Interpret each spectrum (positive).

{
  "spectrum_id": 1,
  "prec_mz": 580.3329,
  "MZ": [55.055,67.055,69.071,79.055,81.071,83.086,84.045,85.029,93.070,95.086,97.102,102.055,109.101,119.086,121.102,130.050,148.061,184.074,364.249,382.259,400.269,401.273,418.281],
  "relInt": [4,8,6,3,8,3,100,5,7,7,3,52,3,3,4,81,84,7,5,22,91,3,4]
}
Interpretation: Tentative composition C27H50NO12+. CE 27.5.
Peak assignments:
- m/z 67.055 C5H7+
- m/z 69.071 C5H9+
- m/z 81.071 C6H9+
- m/z 84.045 C4H6NO+
- m/z 85.029 C4H5O2+
- m/z 93.070 C7H9+
- m/z 95.086 C7H11+
- m/z 102.055 C4H8NO2+
- m/z 130.050 C5H8NO3+
- m/z 148.061 C5H10NO4+
- m/z 382.259 C21H36NO5+
- m/z 400.269 C21H38NO6+
- m/z 418.281 C21H40NO7+

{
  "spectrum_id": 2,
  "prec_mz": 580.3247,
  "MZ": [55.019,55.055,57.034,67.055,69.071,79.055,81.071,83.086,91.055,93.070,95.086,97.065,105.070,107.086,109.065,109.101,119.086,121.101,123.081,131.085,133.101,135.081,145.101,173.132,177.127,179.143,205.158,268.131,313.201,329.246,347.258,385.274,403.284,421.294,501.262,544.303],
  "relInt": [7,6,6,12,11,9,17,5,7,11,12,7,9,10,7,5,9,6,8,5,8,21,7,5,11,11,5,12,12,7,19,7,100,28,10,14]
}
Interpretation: Losses from the precursor: 2 H2O to 544.303. Candidate ion formulas, none certain: C27H51NO10P+ 0.63. If right, neutral C27H50NO10P, [M+H]+. Assuming C27H51NO10P+: fragments: 544.303 C27H47NO8P+, 501.262 C25H42O8P+, 421.294 C25H41O5+, 403.284 C25H39O4+, 385.274 C25H37O3+, 347.258 C22H35O3+, 313.201 C17H29O5+, 268.131 C10H23NO5P+, 205.158 C14H21O+, 179.143 C12H19O+, 177.127 C12H17O+, 173.132 C13H17+, 145.101 C11H13+, 135.081 C9H11O+, 133.101 C10H13+, 131.085 C10H11+, 123.081 C8H11O+, 121.101 C9H13+, 119.086 C9H11+, 109.101 C8H13+, 109.065 C7H9O+, 107.086 C8H11+, 105.070 C8H9+, 97.065 C6H9O+, 95.086 C7H11+, 93.070 C7H9+, 91.055 C7H7+, 83.086 C6H11+, 81.071 C6H9+, 79.055 C6H7+, 69.071 C5H9+, 67.055 C5H7+, 57.034 C3H5O+, 55.055 C4H7+, 55.019 C3H3O+. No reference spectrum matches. CE 27.5.

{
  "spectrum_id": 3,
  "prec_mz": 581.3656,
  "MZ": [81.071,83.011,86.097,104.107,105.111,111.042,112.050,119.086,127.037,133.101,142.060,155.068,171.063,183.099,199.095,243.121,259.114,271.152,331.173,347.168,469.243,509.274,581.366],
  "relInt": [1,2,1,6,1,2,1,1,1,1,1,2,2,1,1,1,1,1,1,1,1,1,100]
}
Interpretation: Fragments with one fitting formula: 133.101 C10H13+, 119.086 C9H11+, 104.107 C5H14NO+, 86.097 C5H12N+. Often a marker: 104.107 (choline); isomers are possible. Formula: undetermined. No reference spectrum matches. CE 27.5.

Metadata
Organism listed for the study: Sagittaria trifolia
Acquired on: Q Exactive
Project: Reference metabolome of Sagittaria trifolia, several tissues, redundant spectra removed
